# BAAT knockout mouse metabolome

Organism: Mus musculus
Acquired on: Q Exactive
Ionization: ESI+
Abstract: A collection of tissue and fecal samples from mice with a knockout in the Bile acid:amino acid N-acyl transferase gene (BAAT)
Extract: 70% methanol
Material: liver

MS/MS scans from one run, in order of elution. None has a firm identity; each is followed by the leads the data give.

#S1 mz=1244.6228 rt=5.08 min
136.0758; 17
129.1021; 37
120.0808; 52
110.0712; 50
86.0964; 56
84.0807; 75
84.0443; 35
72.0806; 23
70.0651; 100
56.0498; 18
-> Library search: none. Formula: undetermined. Fragments with one fitting formula: 110.0712 C5H8N3+, 86.0964 C5H12N+, 84.0807 C5H10N+, 84.0443 C4H6NO+, 72.0806 C4H10N+, 70.0651 C4H8N+, 56.0498 C3H6N+. Often a marker: 110.0712 (histidine immonium), 86.0964 (leucine or isoleucine immonium), 84.0807 (lysine or pipecolate immonium); isomers are possible.

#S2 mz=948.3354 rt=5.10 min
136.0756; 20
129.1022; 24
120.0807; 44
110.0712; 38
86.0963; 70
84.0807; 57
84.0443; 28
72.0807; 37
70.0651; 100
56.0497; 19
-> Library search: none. Formula: undetermined. Fragments with one fitting formula: 110.0712 C5H8N3+, 86.0963 C5H12N+, 84.0807 C5H10N+, 84.0443 C4H6NO+, 72.0807 C4H10N+, 70.0651 C4H8N+, 56.0497 C3H6N+. Often a marker: 110.0712 (histidine immonium), 86.0963 (leucine or isoleucine immonium), 84.0807 (lysine or pipecolate immonium); isomers are possible.

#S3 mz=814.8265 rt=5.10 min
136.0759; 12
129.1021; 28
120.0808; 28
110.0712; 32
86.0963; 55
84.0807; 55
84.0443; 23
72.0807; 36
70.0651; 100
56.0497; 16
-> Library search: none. Formula: undetermined. Fragments with one fitting formula: 110.0712 C5H8N3+, 86.0963 C5H12N+, 84.0807 C5H10N+, 84.0443 C4H6NO+, 72.0807 C4H10N+, 70.0651 C4H8N+, 56.0497 C3H6N+. Often a marker: 110.0712 (histidine immonium), 86.0963 (leucine or isoleucine immonium), 84.0807 (lysine or pipecolate immonium); isomers are possible.

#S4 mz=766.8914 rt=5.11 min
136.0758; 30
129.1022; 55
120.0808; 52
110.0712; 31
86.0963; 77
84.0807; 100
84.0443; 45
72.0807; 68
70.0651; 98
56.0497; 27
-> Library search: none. Formula: undetermined. Fragments with one fitting formula: 110.0712 C5H8N3+, 86.0963 C5H12N+, 84.0807 C5H10N+, 84.0443 C4H6NO+, 72.0807 C4H10N+, 70.0651 C4H8N+, 56.0497 C3H6N+. Often a marker: 110.0712 (histidine immonium), 86.0963 (leucine or isoleucine immonium), 84.0807 (lysine or pipecolate immonium); isomers are possible.

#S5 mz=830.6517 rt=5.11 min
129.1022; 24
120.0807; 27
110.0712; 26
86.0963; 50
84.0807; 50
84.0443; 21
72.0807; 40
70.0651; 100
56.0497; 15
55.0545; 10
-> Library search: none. Formula: undetermined. Fragments with one fitting formula: 110.0712 C5H8N3+, 86.0963 C5H12N+, 84.0807 C5H10N+, 84.0443 C4H6NO+, 72.0807 C4H10N+, 70.0651 C4H8N+, 56.0497 C3H6N+, 55.0545 C4H7+. Often a marker: 110.0712 (histidine immonium), 86.0963 (leucine or isoleucine immonium), 84.0807 (lysine or pipecolate immonium); isomers are possible.

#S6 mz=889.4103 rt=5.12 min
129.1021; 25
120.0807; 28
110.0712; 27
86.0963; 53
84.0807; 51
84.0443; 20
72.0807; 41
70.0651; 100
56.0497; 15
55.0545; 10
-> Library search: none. Formula: undetermined. Fragments with one fitting formula: 110.0712 C5H8N3+, 86.0963 C5H12N+, 84.0807 C5H10N+, 84.0443 C4H6NO+, 72.0807 C4H10N+, 70.0651 C4H8N+, 56.0497 C3H6N+, 55.0545 C4H7+. Often a marker: 110.0712 (histidine immonium), 86.0963 (leucine or isoleucine immonium), 84.0807 (lysine or pipecolate immonium); isomers are possible.

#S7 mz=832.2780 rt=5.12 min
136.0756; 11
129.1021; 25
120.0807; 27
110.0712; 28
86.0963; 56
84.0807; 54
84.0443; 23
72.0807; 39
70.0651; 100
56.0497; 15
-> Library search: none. Formula: undetermined. Fragments with one fitting formula: 110.0712 C5H8N3+, 86.0963 C5H12N+, 84.0807 C5H10N+, 84.0443 C4H6NO+, 72.0807 C4H10N+, 70.0651 C4H8N+, 56.0497 C3H6N+. Often a marker: 110.0712 (histidine immonium), 86.0963 (leucine or isoleucine immonium), 84.0807 (lysine or pipecolate immonium); isomers are possible.

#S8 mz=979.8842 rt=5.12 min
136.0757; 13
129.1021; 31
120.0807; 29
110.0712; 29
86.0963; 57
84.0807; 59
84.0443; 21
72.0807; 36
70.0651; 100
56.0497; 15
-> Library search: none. Formula: undetermined. Fragments with one fitting formula: 110.0712 C5H8N3+, 86.0963 C5H12N+, 84.0807 C5H10N+, 84.0443 C4H6NO+, 72.0807 C4H10N+, 70.0651 C4H8N+, 56.0497 C3H6N+. Often a marker: 110.0712 (histidine immonium), 86.0963 (leucine or isoleucine immonium), 84.0807 (lysine or pipecolate immonium); isomers are possible.
